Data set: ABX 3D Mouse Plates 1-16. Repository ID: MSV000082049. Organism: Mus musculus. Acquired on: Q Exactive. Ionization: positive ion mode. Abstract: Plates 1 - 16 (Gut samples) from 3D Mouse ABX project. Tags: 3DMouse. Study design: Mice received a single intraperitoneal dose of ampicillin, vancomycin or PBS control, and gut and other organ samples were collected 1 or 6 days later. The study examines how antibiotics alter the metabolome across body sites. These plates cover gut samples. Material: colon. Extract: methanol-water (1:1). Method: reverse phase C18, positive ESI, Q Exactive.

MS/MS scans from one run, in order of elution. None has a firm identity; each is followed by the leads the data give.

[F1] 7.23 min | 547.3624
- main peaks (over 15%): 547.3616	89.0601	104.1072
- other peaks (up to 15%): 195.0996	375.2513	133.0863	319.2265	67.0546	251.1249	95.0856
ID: Low-mass fragments fit 133.0863 C6H13O3+, 104.1072 C5H14NO+, 95.0856 C7H11+, 89.0601 C4H9O2+, 67.0546 C5H7+. Possible markers: 133.0863 (polyethylene glycol unit), 104.1072 (choline), 89.0601 (polyethylene glycol unit).

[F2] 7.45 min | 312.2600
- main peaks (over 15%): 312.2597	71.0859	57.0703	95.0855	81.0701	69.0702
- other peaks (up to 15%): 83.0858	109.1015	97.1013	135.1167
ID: Low-mass fragments fit 109.1015 C8H13+, 97.1013 C7H13+, 95.0855 C7H11+, 83.0858 C6H11+, 81.0701 C6H9+, 71.0859 C5H11+, 69.0702 C5H9+, 57.0703 C4H9+.

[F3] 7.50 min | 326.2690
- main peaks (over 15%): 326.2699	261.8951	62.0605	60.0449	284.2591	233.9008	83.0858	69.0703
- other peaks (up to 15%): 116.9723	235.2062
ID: The ion is C19H36NO3+. (p = 0.98).
Peaks:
- 60.0449 C2H6NO+
- 62.0605 C2H8NO+
- 69.0703 C5H9+
- 83.0858 C6H11+
- 235.2062 C16H27O+ loss of C3H9NO2
- 284.2591 C17H34NO2+ loss of C2H2O
- 326.2699 precursor

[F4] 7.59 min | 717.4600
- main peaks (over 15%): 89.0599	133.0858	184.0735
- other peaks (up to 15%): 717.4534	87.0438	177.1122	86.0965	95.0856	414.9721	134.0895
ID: Low-mass fragments fit 133.0858 C6H13O3+, 95.0856 C7H11+, 89.0599 C4H9O2+, 87.0438 C4H7O2+, 86.0965 C5H12N+. Possible markers: 133.0858 (polyethylene glycol unit), 89.0599 (polyethylene glycol unit).

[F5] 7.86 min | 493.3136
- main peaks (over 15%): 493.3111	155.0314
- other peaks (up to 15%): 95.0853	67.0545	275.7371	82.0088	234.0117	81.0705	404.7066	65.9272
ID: Low-mass fragments fit 95.0853 C7H11+, 81.0705 C6H9+, 67.0545 C5H7+.

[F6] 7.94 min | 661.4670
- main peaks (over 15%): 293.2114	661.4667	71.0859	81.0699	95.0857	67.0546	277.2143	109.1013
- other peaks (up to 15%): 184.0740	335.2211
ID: Low-mass fragments fit 109.1013 C8H13+, 95.0857 C7H11+, 81.0699 C6H9+, 71.0859 C5H11+, 67.0546 C5H7+.

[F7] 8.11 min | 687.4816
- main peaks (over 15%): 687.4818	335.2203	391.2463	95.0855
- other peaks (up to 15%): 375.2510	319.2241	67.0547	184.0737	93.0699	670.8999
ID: Ion formula probably C39H68NaO8+. (p = 0.53).
Peaks:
- 67.0547 C5H7+
- 93.0699 C7H9+
- 95.0855 C7H11+
- 319.2241 C18H32NaO3+
- 335.2203 C18H32NaO4+
- 375.2510 C21H36NaO4+
- 391.2463 C21H36NaO5+
- 687.4818 precursor

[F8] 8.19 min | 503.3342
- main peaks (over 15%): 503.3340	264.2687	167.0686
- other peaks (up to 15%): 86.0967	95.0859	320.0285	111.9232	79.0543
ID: Low-mass fragments fit 95.0859 C7H11+, 86.0967 C5H12N+, 79.0543 C6H7+. Possible markers: 86.0967 (leucine or isoleucine immonium).
